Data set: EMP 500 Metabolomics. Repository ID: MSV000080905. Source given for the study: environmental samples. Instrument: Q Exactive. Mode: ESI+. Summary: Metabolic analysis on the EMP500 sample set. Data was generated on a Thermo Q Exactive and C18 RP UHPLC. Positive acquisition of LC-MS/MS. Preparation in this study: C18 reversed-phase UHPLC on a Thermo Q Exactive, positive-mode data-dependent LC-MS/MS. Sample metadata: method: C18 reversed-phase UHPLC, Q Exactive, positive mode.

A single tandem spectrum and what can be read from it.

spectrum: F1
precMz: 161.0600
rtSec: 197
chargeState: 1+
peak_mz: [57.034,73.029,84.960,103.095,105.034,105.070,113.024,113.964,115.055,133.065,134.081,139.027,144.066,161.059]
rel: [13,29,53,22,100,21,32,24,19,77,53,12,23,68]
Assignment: Mass differences fit CO to 133.065, CH2O2 to 115.055. Main product ions: 133.065 C9H9O+, 115.055 C9H7+, 105.070 C8H9+, 105.034 C7H5O+, 73.029 C3H5O2+, 57.034 C3H5O+. Ion formula probably C10H9O2+. Estimated probability 0.89.
Possible structures (probability): 3-Benzoylpropionic acid, O=C(O)CCC(=O)c1ccccc1 as [M+H-H2O]+: 0.10 | 4-phenylfuran-2(5h)-one, O=C1C=C(c2ccccc2)CO1 as [M+H]+: 0.04 | not listed: 0.86
